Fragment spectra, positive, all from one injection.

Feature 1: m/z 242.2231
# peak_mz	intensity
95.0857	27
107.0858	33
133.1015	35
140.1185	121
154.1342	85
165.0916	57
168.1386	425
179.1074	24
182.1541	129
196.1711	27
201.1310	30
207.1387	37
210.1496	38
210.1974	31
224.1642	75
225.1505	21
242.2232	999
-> Ion formula probably C13H28N3O+. Observed at 7.1 min.
Annotated peaks: 95.0857 C7H11+ | 107.0858 C8H11+ | 133.1015 C10H13+ | 140.1185 C7H14N3+ | 154.1342 C8H16N3+ (loss of C5H12O) | 168.1386 C10H18NO+ (loss of C3H10N2) | 182.1541 C11H20NO+ (loss of C2H8N2) | 210.1974 C12H24N3+ (loss of CH4O) | 242.2232 C13H28N3O+ precursor

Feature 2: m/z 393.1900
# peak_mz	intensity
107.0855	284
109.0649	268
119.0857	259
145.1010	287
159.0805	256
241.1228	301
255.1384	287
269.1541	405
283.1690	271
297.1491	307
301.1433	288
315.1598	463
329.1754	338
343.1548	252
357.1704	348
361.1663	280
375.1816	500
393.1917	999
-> C21H29O7+; most likely C21H28O7 as [M+H]+. No structure assigned. Observed at 7.1 min.
Annotated peaks: 107.0855 C8H11+ | 109.0649 C7H9O+ | 119.0857 C9H11+ | 145.1010 C11H13+ | 159.0805 C11H11O+ | 241.1228 C16H17O2+ | 255.1384 C17H19O2+ | 269.1541 C18H21O2+ | 283.1690 C19H23O2+ | 297.1491 C19H21O3+ (loss of C2H8O4) | 301.1433 C18H21O4+ (loss of C3H8O3) | 315.1598 C19H23O4+ (loss of C2H6O3) | 329.1754 C20H25O4+ (loss of CH2O2 + H2O) | 343.1548 C20H23O5+ (loss of CH6O2) | 357.1704 C21H25O5+ (loss of 2 H2O) | 361.1663 C20H25O6+ (loss of CH4O) | 375.1816 C21H27O6+ (loss of H2O) | 393.1917 C21H29O7+ precursor

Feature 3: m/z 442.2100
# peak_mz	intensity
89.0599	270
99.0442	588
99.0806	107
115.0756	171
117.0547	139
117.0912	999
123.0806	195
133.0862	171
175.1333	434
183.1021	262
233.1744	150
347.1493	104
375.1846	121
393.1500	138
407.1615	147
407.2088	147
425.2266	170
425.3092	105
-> C21H32NO9+; most likely C21H28O9 as [M+NH4]+. No structure assigned. A better scan would help confirm this. Observed at 7.1 min.
Annotated peaks: 89.0599 C4H9O2+ | 99.0442 C5H7O2+ | 99.0806 C6H11O+ | 115.0756 C6H11O2+ | 117.0547 C5H9O3+ | 117.0912 C6H13O2+ | 123.0806 C8H11O+ | 133.0862 C6H13O3+ | 175.1333 C9H19O3+ | 183.1021 C10H15O3+ | 233.1744 C12H25O4+ | 347.1493 C19H23O6+ (loss of C2H9NO3)

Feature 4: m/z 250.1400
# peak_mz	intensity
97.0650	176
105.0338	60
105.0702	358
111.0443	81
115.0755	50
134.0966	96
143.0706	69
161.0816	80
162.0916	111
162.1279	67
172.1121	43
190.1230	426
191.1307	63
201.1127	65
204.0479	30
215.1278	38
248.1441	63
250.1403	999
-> By mass alone: 143.0706 C7H11O3+, 115.0755 C6H11O2+, 111.0443 C6H7O2+, 97.0650 C6H9O+. Observed at 7.1 min.

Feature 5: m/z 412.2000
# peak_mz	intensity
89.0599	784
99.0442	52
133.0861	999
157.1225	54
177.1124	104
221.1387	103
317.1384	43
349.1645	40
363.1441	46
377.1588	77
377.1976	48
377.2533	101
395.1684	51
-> By mass alone: 157.1225 C9H17O2+, 133.0861 C6H13O3+, 99.0442 C5H7O2+, 89.0599 C4H9O2+. Commonly read as 133.0861 (polyethylene glycol unit), 89.0599 (polyethylene glycol unit), though other structures fit. Observed at 7.0 min.

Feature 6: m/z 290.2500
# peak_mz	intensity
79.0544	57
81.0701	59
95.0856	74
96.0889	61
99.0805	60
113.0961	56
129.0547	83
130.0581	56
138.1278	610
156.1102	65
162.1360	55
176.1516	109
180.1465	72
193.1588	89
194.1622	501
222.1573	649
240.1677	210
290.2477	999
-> By mass alone: 81.0701 C6H9+, 79.0544 C6H7+. Observed at 7.2 min.

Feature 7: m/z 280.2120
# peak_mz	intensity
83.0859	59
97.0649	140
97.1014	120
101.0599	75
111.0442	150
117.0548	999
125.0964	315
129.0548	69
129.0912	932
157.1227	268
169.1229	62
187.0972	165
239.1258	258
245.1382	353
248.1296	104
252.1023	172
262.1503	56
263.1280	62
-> Not annotated. Observed at 7.1 min.

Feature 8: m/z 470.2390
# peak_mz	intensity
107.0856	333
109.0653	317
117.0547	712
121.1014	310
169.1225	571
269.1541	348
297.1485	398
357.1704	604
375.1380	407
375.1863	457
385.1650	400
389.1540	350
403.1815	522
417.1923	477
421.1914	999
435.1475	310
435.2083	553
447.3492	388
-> Ion formula probably C23H36NO9+. Observed at 7.1 min.
Annotated peaks: 107.0856 C8H11+ | 109.0653 C7H9O+ | 117.0547 C5H9O3+ | 121.1014 C9H13+ | 169.1225 C10H17O2+ | 357.1704 C21H25O5+ | 385.1650 C22H25O6+ (loss of CH11NO3) | 417.1923 C23H29O7+ (loss of 2 H2O + NH3)

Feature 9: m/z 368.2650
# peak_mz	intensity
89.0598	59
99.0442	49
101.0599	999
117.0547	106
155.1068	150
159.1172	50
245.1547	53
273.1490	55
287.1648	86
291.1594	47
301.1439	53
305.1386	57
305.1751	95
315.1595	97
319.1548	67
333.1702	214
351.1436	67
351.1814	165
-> C17H38NO7+; most likely C17H34O7 as [M+NH4]+. No structure assigned. Observed at 7.1 min.
Annotated peaks: 89.0598 C4H9O2+ | 99.0442 C5H7O2+ | 101.0599 C5H9O2+ | 117.0547 C5H9O3+ | 155.1068 C9H15O2+ | 159.1172 C12H15+

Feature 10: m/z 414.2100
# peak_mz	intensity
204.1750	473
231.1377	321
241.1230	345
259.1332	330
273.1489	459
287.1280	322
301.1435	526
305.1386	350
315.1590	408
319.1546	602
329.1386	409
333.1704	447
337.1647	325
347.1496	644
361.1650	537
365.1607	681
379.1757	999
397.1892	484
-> Unknown. Observed at 7.0 min.

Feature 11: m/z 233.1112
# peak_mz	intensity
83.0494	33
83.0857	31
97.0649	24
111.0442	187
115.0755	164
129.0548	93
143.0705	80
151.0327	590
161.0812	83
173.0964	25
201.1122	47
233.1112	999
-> Composition C13H17N2S+; not identified further. A better scan would help confirm this. Observed at 7.1 min.

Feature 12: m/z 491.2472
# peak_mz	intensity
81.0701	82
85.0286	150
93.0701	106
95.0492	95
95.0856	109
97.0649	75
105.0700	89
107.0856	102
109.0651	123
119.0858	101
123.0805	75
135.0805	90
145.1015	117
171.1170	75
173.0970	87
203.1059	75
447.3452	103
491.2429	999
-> By mass alone: 171.1170 C13H15+, 145.1015 C11H13+, 135.0805 C9H11O+, 123.0805 C8H11O+, 119.0858 C9H11+, 109.0651 C7H9O+, 107.0856 C8H11+, 105.0700 C8H9+, 97.0649 C6H9O+, 95.0856 C7H11+, 95.0492 C6H7O+, 93.0701 C7H9+, 85.0286 C4H5O2+, 81.0701 C6H9+. Tentative formulas, best first: C27H39O6S+ (90% of fragment height); C21H40NaO11+ (90% of fragment height). Observed at 7.0 min.

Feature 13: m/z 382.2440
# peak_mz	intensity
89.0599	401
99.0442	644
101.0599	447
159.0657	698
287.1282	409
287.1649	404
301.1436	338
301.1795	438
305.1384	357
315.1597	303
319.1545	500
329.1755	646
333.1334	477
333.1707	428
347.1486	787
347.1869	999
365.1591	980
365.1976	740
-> Composition C17H36NO8+; not identified further. A better scan would help confirm this. Some main peaks are unassigned, so the spectrum may be mixed. Observed at 7.2 min.

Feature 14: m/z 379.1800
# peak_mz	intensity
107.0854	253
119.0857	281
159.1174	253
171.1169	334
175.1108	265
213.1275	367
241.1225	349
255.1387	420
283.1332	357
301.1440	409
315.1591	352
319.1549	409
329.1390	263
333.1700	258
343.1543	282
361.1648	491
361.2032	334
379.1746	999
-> Probably not a sample metabolite as such: calcium adduct ion, CaC16H34NO4Cl+. Observed at 7.2 min.

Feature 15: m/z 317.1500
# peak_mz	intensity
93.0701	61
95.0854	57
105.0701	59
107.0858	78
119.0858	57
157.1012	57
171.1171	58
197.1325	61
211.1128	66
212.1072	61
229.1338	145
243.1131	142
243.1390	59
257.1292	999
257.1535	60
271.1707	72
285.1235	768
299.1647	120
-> C17H21N2O4+; most likely C17H20N2O4 as [M+H]+. No structure assigned. Observed at 7.0 min.
Annotated peaks: 93.0701 C7H9+ | 95.0854 C7H11+ | 105.0701 C8H9+ | 107.0858 C8H11+ | 119.0858 C9H11+ | 157.1012 C12H13+ | 171.1171 C13H15+ | 197.1325 C15H17+ | 211.1128 C15H15O+ | 212.1072 C14H14NO+ | 229.1338 C14H17N2O+ (loss of C3H4O3) | 243.1131 C14H15N2O2+ (loss of C3H6O2) | 243.1390 C16H19O2+ (loss of CH2N2O2) | 257.1292 C15H17N2O2+ (loss of C2H4O2) | 285.1235 C16H17N2O3+ (loss of CH4O)

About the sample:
Source given for the study: environmental samples
Acquired on: Q Exactive
Sample metadata: setting: coral reef, Moorea; extract: solid-phase extraction (PPL); material: reef seawater dissolved organic matter (PPL extract)
Data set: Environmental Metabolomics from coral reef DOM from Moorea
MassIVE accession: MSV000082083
